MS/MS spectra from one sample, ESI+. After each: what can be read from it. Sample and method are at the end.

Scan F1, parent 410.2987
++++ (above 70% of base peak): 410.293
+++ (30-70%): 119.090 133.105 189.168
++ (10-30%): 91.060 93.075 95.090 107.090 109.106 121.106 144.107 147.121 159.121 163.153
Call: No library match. No confident formula. Retention 347 s.

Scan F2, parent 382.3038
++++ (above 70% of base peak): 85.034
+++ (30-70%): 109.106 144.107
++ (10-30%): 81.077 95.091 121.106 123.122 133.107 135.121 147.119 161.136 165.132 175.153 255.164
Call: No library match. No confident formula. Small ions: 147.119 C11H15+. Retention 349 s.

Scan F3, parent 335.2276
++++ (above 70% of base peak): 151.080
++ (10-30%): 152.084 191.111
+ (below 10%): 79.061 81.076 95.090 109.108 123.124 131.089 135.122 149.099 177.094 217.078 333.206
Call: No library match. Tentative formulas, best first: C17H35O4S+ 0.11. Retention 365 s.

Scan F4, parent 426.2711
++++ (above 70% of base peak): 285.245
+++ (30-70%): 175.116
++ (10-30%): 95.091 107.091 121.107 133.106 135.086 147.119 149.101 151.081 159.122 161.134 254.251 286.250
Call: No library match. Tentative formulas, best first: C23H40NO4S+ 0.13. Small ions: 161.134 C12H17+. Retention 365 s.

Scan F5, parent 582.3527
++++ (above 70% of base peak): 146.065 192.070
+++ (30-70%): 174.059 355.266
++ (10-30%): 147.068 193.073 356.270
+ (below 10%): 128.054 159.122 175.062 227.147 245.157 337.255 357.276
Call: Ion formula probably C30H50N3O6S+. What was isolated is the M+2 isotope of that ion. (p = 0.56). Retention 379 s.

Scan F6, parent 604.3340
++++ (above 70% of base peak): 214.051 [C12H8NO3+] 604.326 [C34H47NNaO7+ (precursor)]
+++ (30-70%): 413.270
++ (10-30%): 215.056 414.272
+ (below 10%): 146.063 174.059 192.071 193.072 266.038 355.267 [C24H35O2+] 356.270 415.269 431.278
Call: Ion formula probably C34H47NNaO7+. (p = 0.64). Retention 381 s.
Ranked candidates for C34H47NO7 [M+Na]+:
- CC(CCC(=O)O)C1CCC2C3C(O)CC4CC(OC(=O)CC5C(=O)Nc6ccccc65)CCC4(C)C3CC(O)C12C (in silico) (0.23)
- other (0.77)

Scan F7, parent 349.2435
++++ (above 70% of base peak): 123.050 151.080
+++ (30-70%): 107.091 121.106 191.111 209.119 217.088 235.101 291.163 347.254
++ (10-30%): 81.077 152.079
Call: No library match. Tentative formulas, best first: C18H37O4S+ 0.14. Retention 417 s.

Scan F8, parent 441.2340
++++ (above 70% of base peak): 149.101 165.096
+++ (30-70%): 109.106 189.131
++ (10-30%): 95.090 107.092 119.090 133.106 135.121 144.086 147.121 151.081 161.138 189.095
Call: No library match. Tentative formulas, best first: C24H33N4O2S+ 0.08. Retention 422 s.

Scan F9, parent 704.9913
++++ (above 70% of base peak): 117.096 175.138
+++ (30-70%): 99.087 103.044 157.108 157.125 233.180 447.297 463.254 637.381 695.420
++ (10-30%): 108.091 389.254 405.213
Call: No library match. No confident formula. Small ions: 157.125 C9H17O2+. Retention 493 s.

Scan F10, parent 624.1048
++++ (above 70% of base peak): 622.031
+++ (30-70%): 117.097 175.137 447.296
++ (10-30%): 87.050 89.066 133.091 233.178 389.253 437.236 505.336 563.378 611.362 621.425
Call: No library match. No confident formula. Retention 531 s.

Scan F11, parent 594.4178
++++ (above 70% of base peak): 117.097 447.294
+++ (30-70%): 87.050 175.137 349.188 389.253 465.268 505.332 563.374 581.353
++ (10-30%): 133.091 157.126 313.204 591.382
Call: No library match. No confident formula. Losses from the precursor: CH5N to 563.374. Retention 537 s.

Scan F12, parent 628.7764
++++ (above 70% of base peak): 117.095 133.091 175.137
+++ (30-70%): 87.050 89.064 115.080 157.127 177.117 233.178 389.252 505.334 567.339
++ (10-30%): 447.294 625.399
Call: Likely siloxane background ion. This scan alone may not settle the call. (p = 0.92). Retention 541 s.

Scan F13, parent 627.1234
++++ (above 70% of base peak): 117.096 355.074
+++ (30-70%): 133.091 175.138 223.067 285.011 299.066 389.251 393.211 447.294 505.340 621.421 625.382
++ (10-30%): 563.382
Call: Likely siloxane background ion. This scan alone may not settle the call. (p = 0.91). Retention 543 s.

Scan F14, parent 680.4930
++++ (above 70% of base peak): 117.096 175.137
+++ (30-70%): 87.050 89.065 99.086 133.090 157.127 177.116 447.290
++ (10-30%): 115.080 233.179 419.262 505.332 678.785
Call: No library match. No confident formula. Retention 560 s.

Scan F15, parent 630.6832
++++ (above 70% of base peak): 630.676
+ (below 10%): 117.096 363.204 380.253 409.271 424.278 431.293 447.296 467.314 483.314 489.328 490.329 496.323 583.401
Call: Likely inorganic or metal-containing ion. This scan alone may not settle the call. (p = 0.63). Retention 697 s.

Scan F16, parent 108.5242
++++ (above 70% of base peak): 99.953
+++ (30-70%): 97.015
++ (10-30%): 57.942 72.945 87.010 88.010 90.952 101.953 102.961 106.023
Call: Likely inorganic or metal-containing ion. (p = 0.80). Retention 744 s.

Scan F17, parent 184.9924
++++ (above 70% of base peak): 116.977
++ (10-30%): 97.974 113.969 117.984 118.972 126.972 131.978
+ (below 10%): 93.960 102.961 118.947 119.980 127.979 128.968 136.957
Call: Likely inorganic or metal-containing ion. (p = 0.80). Retention 745 s.

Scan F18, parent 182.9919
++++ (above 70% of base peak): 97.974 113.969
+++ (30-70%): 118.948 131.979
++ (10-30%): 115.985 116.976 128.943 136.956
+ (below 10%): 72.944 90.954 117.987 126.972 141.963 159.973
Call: Likely inorganic or metal-containing ion. (p = 0.80). Retention 750 s.

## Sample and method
Organism: Mus musculus
Mass spectrometer: impact
Run details: health: Chagas disease (infected); method: LC-MS C18 positive ESI, maXis Impact; time: day 28 post-infection; extract: 50% methanol; infection phase: post; treatment: Trypanosoma cruzi infection (CL+Luc); latitude and longitude as deposited: 32.84 N, 117.26 W; material: feces
Keywords: Chagas, fecal, Trypanosoma cruzi
Repository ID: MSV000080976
